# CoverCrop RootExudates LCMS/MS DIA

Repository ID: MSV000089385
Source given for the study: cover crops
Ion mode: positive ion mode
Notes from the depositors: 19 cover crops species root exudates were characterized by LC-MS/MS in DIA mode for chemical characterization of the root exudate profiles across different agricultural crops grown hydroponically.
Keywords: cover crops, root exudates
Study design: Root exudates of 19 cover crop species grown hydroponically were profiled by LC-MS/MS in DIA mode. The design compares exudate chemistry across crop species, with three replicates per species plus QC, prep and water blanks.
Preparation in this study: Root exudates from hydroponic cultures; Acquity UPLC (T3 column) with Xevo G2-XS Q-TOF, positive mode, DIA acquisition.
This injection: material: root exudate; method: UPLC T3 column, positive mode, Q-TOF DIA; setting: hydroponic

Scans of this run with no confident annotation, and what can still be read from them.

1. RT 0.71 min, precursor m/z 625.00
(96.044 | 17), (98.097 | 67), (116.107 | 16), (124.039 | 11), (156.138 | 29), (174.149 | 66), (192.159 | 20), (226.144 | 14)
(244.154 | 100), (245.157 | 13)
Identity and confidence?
Likely inorganic or metal-containing ion. This scan alone may not settle the call. Estimated probability 0.78.

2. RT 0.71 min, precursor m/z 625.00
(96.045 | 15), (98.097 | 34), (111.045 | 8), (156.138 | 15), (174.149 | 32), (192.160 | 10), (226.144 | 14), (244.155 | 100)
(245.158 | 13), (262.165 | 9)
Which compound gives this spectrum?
Likely inorganic or metal-containing ion. This scan alone may not settle the call. Estimated probability 0.78.

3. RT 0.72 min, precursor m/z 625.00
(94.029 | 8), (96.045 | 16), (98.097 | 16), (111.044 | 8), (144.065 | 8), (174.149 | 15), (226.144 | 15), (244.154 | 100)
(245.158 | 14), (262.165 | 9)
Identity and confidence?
Likely inorganic or metal-containing ion. This scan alone may not settle the call. Estimated probability 0.78.

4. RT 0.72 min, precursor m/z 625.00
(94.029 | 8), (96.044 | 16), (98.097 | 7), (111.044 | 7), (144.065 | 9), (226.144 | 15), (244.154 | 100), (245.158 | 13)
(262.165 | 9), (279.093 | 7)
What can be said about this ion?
Likely inorganic or metal-containing ion. This scan alone may not settle the call. Estimated probability 0.78.

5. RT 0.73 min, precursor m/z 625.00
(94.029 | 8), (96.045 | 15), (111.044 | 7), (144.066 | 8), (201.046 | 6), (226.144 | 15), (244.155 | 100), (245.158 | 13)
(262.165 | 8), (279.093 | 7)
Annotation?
Likely inorganic or metal-containing ion. This scan alone may not settle the call. Estimated probability 0.78.

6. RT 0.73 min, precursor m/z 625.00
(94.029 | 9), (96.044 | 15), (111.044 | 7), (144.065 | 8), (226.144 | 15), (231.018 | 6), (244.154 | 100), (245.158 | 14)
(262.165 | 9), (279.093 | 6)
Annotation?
Likely inorganic or metal-containing ion. This scan alone may not settle the call. Estimated probability 0.78.

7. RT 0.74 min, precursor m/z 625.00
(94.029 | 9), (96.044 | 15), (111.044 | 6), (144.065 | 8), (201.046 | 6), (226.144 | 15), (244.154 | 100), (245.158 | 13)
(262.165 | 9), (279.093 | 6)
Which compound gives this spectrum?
Likely inorganic or metal-containing ion. This scan alone may not settle the call. Estimated probability 0.78.

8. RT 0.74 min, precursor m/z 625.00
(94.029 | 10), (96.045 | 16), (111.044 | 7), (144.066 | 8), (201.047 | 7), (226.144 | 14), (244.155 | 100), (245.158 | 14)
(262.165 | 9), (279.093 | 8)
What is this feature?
Likely inorganic or metal-containing ion. This scan alone may not settle the call. Estimated probability 0.78.
